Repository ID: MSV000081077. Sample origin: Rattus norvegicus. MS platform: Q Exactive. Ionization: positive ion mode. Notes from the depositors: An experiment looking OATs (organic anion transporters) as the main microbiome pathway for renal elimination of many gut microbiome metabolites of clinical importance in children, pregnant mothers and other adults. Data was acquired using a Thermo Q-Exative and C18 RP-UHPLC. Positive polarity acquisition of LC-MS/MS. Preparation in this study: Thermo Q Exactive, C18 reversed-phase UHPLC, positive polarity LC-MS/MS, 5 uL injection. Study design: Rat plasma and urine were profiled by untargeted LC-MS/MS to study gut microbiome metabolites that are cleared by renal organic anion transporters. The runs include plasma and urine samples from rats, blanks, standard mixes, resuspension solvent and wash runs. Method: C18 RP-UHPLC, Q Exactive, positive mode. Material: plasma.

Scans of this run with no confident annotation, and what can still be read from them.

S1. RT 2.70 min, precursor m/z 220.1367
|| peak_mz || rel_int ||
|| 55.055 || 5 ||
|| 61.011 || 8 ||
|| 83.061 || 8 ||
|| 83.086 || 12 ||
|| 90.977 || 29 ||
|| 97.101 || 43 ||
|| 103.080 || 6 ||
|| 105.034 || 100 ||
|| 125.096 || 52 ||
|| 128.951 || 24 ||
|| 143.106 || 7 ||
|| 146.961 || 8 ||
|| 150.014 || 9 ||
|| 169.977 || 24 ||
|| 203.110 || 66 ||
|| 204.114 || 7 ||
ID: Best ion formula, uncertain: C10H22NO2S+.

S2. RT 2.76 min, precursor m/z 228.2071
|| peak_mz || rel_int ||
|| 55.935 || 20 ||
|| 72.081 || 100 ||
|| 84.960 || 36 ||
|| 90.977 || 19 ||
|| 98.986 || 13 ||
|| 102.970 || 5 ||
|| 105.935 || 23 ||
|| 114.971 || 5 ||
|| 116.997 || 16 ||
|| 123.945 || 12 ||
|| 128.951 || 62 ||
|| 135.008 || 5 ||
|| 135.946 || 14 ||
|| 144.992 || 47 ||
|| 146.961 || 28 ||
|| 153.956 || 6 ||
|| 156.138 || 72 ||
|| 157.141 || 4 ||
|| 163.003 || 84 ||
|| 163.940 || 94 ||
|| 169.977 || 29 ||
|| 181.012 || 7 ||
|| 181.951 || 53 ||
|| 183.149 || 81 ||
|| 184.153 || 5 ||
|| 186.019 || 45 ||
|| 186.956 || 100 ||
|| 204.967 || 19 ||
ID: Best ion formula, uncertain: C12H26N3O+. This spectrum alone may not be enough to confirm it. Some main peaks are unassigned, so the spectrum may be mixed.

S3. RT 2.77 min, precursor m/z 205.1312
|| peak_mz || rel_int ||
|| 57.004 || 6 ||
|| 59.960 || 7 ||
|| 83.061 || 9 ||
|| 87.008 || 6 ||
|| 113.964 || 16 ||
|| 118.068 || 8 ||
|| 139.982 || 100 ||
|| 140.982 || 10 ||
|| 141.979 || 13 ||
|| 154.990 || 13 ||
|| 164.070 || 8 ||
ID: Ion formula C10H18N2NaO+; adduct and structure open. Another ion of the same compound would help confirm this. Some main peaks are unassigned, so the spectrum may be mixed.

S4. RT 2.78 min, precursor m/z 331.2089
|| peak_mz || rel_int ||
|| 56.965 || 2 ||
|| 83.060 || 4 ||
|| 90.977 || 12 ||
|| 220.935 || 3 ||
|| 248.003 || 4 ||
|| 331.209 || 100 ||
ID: Best ion formula, uncertain: C15H32NaO6+. Another ion of the same compound would help confirm this.

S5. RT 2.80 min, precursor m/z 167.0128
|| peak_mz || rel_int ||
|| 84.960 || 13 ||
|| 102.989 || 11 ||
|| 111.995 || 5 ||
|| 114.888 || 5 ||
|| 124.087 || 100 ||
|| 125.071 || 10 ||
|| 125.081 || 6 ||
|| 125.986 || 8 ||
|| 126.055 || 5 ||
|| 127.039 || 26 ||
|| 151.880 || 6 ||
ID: No formula scored well. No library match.

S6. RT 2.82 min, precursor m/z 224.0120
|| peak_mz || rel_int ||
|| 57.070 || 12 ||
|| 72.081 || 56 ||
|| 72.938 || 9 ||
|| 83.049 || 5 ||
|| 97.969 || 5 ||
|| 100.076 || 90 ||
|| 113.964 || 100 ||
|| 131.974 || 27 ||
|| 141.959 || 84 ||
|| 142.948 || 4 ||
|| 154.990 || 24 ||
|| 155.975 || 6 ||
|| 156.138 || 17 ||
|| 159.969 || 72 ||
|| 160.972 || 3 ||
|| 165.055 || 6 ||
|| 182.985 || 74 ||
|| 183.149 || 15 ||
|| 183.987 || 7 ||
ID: Reads as inorganic or metal-containing ion.

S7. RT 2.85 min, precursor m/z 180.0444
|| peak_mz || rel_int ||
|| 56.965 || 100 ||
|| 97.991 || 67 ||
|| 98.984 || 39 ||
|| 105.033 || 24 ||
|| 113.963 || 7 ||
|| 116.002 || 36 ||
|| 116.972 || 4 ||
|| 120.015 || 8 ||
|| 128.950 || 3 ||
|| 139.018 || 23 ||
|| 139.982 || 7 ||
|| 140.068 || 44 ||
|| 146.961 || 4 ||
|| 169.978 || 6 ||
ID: Reads as calcium adduct ion (CaC6H10N3O+). A better scan would help confirm this.

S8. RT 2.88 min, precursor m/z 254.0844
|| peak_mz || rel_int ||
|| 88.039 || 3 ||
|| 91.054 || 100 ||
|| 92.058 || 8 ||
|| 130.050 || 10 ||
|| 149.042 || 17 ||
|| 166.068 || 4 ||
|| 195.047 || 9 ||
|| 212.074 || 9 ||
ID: [M+H]+ of C12H15NO3S, probably Benzylmercapturic acid, CC(=O)NC(CSCc1ccccc1)C(=O)O. Likely class: Carboxylic acids and derivatives.
Assigned peaks: 212.074: C10H14NO2S+ (loss of C2H2O); 195.047: C10H11O2S+ from *C(CSCc1ccccc1)C(=O)O; 166.068: C9H12NS+ (loss of C3H4O3); 149.042: C9H9S+; 130.050: C5H8NO3+ from *CC(NC(C)=O)C(=O)O; 91.054: C7H7+ benzyl/tropylium
Candidates for C12H15NO3S [M+H]+, with the chance of each: Benzylmercapturic acid, CC(=O)NC(CSCc1ccccc1)C(=O)O, p=0.78; something else, p=0.22
